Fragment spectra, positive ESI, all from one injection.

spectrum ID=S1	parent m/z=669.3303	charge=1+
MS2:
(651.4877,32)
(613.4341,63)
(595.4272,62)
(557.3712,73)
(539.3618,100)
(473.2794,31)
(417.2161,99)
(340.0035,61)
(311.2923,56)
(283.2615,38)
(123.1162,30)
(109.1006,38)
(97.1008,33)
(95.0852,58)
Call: Low-mass fragments fit 123.1162 C9H15+, 109.1006 C8H13+, 97.1008 C7H13+, 95.0852 C7H11+. Formula: undetermined. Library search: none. Eluted at 3094 s.

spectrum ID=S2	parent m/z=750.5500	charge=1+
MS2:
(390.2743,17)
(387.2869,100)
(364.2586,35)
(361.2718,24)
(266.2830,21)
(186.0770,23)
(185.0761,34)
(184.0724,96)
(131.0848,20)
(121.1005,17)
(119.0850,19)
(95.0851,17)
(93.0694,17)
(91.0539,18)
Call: Low-mass fragments fit 131.0848 C10H11+, 121.1005 C9H13+, 119.0850 C9H11+, 95.0851 C7H11+, 93.0694 C7H9+, 91.0539 C7H7+. Commonly read as 91.0539 (benzyl or tropylium), though other structures fit. Formula: undetermined. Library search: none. Eluted at 3099 s.

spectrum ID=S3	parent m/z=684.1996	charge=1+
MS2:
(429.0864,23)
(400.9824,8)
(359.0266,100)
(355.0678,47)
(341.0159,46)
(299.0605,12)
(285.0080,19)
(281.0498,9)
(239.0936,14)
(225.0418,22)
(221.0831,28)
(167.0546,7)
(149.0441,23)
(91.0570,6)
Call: Reads as siloxane background ion. Eluted at 3103 s.

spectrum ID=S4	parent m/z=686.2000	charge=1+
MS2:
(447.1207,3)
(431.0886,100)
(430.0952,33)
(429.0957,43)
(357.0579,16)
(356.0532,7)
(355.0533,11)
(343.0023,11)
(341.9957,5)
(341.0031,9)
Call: Reads as siloxane background ion. This scan alone may not settle the call. Eluted at 3106 s.

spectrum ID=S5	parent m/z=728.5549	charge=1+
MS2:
(710.5922,22)
(669.5092,8)
(587.5647,4)
(392.2984,72)
(390.2769,100) C27H36NO+
(365.2777,5)
(364.2608,9)
(339.2686,21)
(337.2646,17)
Call: Tentative composition C41H79NO7P+. Class: Glycerophospholipids. This scan alone may not settle the call. Eluted at 3138 s.

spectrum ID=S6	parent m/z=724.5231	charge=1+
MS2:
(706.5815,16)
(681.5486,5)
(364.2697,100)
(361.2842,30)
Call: Tentative composition C41H75NO7P+. This scan alone may not settle the call. Eluted at 3154 s.

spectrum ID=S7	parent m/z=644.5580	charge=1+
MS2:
(476.7244,6)
(469.1224,6)
(454.8619,6)
(422.3814,6)
(414.6636,7)
(414.2792,7)
(328.3424,6)
(289.1037,7)
(280.2632,11) C18H34NO+
(264.2671,7) C18H34N+
(262.2517,100) C18H32N+
(250.2509,21) C17H32N+
(231.8210,6)
(109.1010,7) C8H13+
Call: Tentative composition C41H74NO4+. This scan alone may not settle the call. Eluted at 3164 s.

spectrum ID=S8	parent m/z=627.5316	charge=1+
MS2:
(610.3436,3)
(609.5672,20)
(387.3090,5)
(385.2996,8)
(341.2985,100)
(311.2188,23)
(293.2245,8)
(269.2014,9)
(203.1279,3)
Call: The ion is C41H71O4+. This scan alone may not settle the call. Some main peaks are unassigned, so the spectrum may be mixed. Eluted at 3168 s.

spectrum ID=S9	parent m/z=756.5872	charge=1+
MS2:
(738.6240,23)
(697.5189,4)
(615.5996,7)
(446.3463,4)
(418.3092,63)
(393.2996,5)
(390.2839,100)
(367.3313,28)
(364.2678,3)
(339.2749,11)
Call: Tentative composition C43H83NO7P+. This scan alone may not settle the call. Eluted at 3169 s.

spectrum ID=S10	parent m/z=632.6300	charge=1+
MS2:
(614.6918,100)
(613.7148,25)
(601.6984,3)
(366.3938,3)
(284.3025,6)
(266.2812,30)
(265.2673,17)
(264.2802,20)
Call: The ion is C42H82NO2+. This scan alone may not settle the call. Some main peaks are unassigned, so the spectrum may be mixed. Eluted at 3440 s.

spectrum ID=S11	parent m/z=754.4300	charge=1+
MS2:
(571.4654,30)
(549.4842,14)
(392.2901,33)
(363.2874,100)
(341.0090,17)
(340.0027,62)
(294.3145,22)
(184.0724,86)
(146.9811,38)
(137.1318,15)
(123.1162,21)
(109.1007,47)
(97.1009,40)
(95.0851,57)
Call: Low-mass fragments fit 137.1318 C10H17+, 123.1162 C9H15+, 109.1007 C8H13+, 97.1009 C7H13+, 95.0851 C7H11+. Formula: undetermined. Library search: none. Eluted at 3444 s.

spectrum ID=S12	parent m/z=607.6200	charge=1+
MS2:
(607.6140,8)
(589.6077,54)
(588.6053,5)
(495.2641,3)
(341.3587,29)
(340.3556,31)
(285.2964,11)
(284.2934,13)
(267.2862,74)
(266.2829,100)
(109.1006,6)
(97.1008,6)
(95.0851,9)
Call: Low-mass fragments fit 109.1006 C8H13+, 97.1008 C7H13+, 95.0851 C7H11+. Formula: undetermined. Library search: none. Eluted at 3476 s.

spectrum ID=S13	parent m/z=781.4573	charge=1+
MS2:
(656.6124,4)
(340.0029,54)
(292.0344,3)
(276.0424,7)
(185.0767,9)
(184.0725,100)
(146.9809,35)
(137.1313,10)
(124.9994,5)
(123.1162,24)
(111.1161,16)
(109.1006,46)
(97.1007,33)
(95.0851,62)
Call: Low-mass fragments fit 137.1313 C10H17+, 123.1162 C9H15+, 111.1161 C8H15+, 109.1006 C8H13+, 97.1007 C7H13+, 95.0851 C7H11+. Formula: undetermined. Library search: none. Eluted at 3604 s.

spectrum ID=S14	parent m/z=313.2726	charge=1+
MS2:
(313.2724,100) C19H37O3+ precursor
(257.2464,13) C16H33O2+
(239.2360,4) C16H31O+
(221.2253,1) C16H29+
(165.1630,1) C12H21+
(151.1474,1) C11H19+
(137.1319,2) C10H17+
(123.1163,5) C9H15+
(117.0905,1) C6H13O2+
(111.1165,1) C8H15+
(109.1008,9) C8H13+
(103.0750,2) C5H11O2+
(97.1008,4) C7H13+
(95.0852,12) C7H11+
Call: Likely the lipid MG 16:0 (C19H38O4, [M+H-H2O]+). Eluted at 3606 s.

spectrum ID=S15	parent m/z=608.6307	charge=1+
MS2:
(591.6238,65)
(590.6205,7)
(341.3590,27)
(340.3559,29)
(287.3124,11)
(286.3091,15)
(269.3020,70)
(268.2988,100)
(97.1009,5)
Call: C40H82NO2+; most likely C40H81NO2 as [M+H]+. No structure assigned. Some main peaks are unassigned, so the spectrum may be mixed. Eluted at 3627 s.

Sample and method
Sample origin: Homo sapiens
Mass spectrometer: LTQ Orbitrap Velos
Preparation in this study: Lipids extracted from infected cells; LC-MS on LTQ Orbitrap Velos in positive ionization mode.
Material: cells
Dose: MOI 5
Time: 36 h post-infection
Strain: 2B4
Method: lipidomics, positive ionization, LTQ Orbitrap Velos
Treatment: icSARS-CoV delta ORF6 mutant infection
Study: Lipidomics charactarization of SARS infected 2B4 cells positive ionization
